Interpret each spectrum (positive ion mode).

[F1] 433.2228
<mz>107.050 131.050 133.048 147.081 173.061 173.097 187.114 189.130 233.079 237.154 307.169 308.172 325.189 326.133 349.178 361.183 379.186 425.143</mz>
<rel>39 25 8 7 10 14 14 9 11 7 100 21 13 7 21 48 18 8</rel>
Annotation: Ion C24H33O7+, likely [M+H]+ of C24H32O7; structure open. A better scan would help confirm this. Confidence 0.74. Retention time: 3.5 min.
Peak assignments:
107.050 C7H7O+
173.097 C12H13O+
233.079 C13H13O4+
307.169 C21H23O2+
349.178 C23H25O3+
Possible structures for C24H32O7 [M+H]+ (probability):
0.15 CCOC(=O)OC1(C(=O)CO)CCC2C3CCC4=CC(=O)C=CC4(C)C3C(O)CC21C
0.04 CCOC(=O)OCC(=O)C1(O)CCC2C3CCC4=CC(=O)C=CC4(C)C3C(O)CC21C
0.81 none of these

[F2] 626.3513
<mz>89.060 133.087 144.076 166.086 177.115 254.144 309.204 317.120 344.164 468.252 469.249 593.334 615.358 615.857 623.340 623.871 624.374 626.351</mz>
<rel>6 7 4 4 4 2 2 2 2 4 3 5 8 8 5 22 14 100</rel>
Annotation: The ion is C30H53NNaO11+. Another ion of the same compound would help confirm this. Retention time: 3.5 min.

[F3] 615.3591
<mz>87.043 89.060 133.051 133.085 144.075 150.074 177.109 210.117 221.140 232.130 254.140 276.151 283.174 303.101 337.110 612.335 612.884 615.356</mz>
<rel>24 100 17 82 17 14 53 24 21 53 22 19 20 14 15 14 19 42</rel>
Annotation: Fragments with one fitting formula: 89.060 C4H9O2+, 87.043 C4H7O2+. Retention time: 3.5 min.

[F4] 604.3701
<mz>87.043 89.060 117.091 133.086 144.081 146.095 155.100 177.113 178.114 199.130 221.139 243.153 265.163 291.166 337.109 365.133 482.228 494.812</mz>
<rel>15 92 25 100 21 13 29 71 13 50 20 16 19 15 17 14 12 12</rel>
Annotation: Tentative composition C30H54NO11+. A better scan would help confirm this. Confidence 0.84. Retention time: 3.5 min.
Peak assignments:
89.060 C4H9O2+
117.091 C6H13O2+
133.086 C6H13O3+
144.081 C10H10N+
177.113 C8H17O4+
221.139 C10H21O5+
365.133 C14H23NO10+•

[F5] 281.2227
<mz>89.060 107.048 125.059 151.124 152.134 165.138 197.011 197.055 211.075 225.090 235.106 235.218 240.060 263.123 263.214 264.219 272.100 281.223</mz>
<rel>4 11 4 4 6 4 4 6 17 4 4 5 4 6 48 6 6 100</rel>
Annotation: Tentative composition C16H29N2O2+. Retention time: 3.5 min.

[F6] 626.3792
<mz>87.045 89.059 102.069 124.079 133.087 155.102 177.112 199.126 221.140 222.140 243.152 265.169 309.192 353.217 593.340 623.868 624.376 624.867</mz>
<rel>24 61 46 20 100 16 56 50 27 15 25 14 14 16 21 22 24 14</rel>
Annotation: Fragments with one fitting formula: 89.059 C4H9O2+, 87.045 C4H7O2+. Retention time: 3.5 min.

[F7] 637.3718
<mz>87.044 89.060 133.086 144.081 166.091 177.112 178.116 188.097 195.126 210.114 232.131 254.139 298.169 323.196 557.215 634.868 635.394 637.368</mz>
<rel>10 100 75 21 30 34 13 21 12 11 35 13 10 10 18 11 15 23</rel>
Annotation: Tentative composition C36H54NaO8+. A better scan would help confirm this. Confidence 0.77. Retention time: 3.5 min.
Peak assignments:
87.044 C4H7O2+
323.196 C20H28NaO2+
637.368 C36H54NaO8+ precursor

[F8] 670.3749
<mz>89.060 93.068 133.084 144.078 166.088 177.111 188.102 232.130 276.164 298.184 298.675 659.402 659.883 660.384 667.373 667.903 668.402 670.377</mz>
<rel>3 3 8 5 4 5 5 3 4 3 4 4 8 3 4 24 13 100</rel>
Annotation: Fragments with one fitting formula: 89.060 C4H9O2+. Retention time: 3.5 min.

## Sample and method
Sample origin: Homo sapiens
Instrument: maXis
Study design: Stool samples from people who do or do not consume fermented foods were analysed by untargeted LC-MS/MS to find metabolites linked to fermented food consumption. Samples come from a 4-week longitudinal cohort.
Material: feces
Data set: Danone fermentation study
